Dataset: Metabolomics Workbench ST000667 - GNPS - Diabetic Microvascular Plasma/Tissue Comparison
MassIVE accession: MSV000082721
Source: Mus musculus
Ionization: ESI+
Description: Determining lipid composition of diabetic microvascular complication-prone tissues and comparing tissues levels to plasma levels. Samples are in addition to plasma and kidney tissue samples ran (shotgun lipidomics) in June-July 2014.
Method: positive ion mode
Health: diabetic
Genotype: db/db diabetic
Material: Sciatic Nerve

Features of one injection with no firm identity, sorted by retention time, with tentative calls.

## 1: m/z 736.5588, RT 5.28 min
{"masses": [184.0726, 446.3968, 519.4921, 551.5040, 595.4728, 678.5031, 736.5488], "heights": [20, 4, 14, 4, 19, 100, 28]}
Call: Tentative formulas, best first: C43H79NO6P+, score 0.31. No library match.

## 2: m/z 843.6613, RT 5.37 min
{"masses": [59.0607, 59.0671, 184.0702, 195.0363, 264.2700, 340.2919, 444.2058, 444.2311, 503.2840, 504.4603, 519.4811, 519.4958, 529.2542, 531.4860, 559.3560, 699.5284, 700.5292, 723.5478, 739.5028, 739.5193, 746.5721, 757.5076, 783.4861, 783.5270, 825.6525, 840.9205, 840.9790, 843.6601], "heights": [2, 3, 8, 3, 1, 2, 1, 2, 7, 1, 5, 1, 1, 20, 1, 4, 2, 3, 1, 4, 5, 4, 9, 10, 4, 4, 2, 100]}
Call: Neutral losses: H2O to 825.6525. By mass alone: 59.0607 C2H7N2+. No formula scored well. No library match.

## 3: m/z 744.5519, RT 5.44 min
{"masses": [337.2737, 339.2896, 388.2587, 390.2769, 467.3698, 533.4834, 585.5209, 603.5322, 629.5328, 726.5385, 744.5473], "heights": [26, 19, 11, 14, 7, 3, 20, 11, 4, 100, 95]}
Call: Tentative formulas, best first: C41H79NO8P+, score 0.81. If right, neutral C41H78NO8P, [M+H]+. Assuming C41H79NO8P+: fragments: 726.5385 C41H77NO7P+, 467.3698 C28H51O5+, 388.2587 C20H39NO4P+, 339.2896 C21H39O3+, 337.2737 C21H37O3+. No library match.

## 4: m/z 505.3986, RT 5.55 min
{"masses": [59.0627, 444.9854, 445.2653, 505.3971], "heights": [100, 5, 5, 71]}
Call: Likely siloxane background ion. This scan alone may not settle the call. Estimated probability 0.93.

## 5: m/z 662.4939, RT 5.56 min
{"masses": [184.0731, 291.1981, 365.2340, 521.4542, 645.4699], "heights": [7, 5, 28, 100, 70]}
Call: Neutral losses: NH3 to 645.4699. Tentative formulas, best first: C39H68NO7+, score 0.73. If right, neutral C39H64O7, [M+NH4]+. Assuming C39H68NO7+: assigned ions: 645.4699 C39H65O7+, 521.4542 C33H61O4+, 365.2340 C21H33O5+. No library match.

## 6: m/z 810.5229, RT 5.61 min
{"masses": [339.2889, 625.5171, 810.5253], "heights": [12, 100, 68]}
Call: Ion formula C44H77NO10P+; adduct and structure open.

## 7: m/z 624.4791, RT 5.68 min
{"masses": [277.1815, 351.2151, 607.4534, 624.4819], "heights": [6, 100, 82, 45], "ion": ["C17H25O3+", "C20H31O5+", "C36H63O7+ (loss of NH3)", "precursor"]}
Call: Tentative composition C36H66NO7+. Estimated probability 0.62.

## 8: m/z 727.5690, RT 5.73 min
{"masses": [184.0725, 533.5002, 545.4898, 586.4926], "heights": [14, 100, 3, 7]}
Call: Tentative formulas, best first: C41H80N2O6P+, score 0.24. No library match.

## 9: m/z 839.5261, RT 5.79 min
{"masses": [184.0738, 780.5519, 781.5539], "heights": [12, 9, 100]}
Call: Tentative composition C48H72N4NaO7+. Another ion of the same compound would help confirm this. Some main peaks are unassigned, so the spectrum may be mixed.

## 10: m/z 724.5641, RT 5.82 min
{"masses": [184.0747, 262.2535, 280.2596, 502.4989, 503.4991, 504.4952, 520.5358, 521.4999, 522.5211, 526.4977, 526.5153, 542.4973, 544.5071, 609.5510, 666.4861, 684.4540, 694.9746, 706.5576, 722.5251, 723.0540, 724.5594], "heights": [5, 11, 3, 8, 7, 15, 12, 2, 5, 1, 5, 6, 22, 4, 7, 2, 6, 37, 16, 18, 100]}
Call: Neutral losses: H2O to 706.5576, C6H12O6 to 544.5071. No formula scored well. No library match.

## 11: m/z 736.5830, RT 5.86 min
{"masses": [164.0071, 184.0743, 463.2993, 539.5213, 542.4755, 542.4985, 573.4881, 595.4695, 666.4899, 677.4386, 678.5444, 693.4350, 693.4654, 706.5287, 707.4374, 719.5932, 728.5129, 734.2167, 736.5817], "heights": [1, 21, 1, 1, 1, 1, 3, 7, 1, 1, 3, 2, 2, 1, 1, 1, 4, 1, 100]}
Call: Tentative formulas, best first: C47H78NO5+, score 0.36. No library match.

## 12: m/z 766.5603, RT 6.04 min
{"masses": [184.0739, 337.2712, 338.2767, 339.2849, 577.5151, 623.5038, 624.5021, 625.5081], "heights": [15, 3, 5, 3, 32, 8, 17, 100], "ion": ["C5H15NO4P+", "", "", "", "", "C34H72O7P+ (loss of C6H9NO3)", "", "C37H69O7+ (loss of C3H12NO3P)"]}
Call: Tentative composition C40H81NO10P+.

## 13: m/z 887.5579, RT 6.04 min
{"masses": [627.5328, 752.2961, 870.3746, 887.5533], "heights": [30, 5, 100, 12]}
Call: Ion formula C47H84O13P+; adduct and structure open. Some main peaks are unassigned, so the spectrum may be mixed.

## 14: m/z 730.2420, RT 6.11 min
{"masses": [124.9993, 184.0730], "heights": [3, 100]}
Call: No formula scored well. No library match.

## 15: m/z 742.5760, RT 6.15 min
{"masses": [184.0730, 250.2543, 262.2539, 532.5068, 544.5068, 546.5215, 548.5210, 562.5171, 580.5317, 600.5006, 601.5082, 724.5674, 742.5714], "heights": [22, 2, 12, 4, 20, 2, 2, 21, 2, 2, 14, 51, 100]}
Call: Neutral losses: H2O to 724.5674, C6H12O6 to 562.5171. Tentative formulas, best first: C42H81NO7P+, score 0.23; C49H76NO4+, score 0.15. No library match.

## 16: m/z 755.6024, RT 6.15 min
{"masses": [146.9822, 184.0729, 549.4880, 550.4916, 561.5269, 571.4621, 572.4698, 695.4520, 696.4631, 732.5414, 733.5647, 734.5617], "heights": [12, 69, 7, 31, 6, 17, 94, 15, 100, 10, 17, 4], "ion": ["", "C5H15NO4P+", "", "", "", "C32H64N2O4P+ (loss of C11H20O2)", "", "", "", "", "", ""]}
Call: Ion formula C43H84N2O6P+; adduct and structure open. Estimated probability 0.98.

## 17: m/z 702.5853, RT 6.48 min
{"masses": [256.2614, 284.2918, 302.3089, 522.5272, 533.4978, 540.5341, 684.5978, 702.5886], "heights": [6, 9, 4, 81, 7, 100, 5, 55], "ion": ["", "", "", "C34H68NO2+ (loss of C6H12O6)", "", "C34H70NO3+ (loss of C6H10O5)", "", "precursor"]}
Call: Probably HexCer 34:0;O2, C40H79NO8, as [M+H]+. Estimated probability 0.74.

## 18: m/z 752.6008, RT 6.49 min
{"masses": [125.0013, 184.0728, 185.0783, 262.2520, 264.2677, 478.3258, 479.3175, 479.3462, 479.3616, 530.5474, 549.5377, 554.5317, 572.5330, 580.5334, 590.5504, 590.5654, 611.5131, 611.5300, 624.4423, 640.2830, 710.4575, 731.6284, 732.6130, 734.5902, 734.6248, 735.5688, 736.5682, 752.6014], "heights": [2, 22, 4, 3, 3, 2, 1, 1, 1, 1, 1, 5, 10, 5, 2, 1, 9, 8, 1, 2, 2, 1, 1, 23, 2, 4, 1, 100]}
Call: Tentative formulas, best first: C42H83NNaO8+, score 0.15. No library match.

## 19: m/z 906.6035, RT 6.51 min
{"masses": [262.2518, 263.2551, 603.5351, 610.5930, 611.5932, 628.6048, 629.5473, 629.6094, 790.6661, 791.6542, 809.6643, 809.6964, 822.5701, 822.6005, 871.6154, 888.5959, 889.6221, 906.6027], "heights": [4, 3, 45, 4, 10, 9, 8, 25, 9, 100, 23, 7, 5, 3, 4, 6, 47, 66], "ion": ["", "", "C39H71O4+", "", "", "C42H78NO2+", "", "C39H81O5+", "", "", "", "", "", "", "", "C47H87NO12P+ (loss of H2O)", "", "precursor"]}
Call: Tentative composition C47H89NO13P+. Estimated probability 0.76.
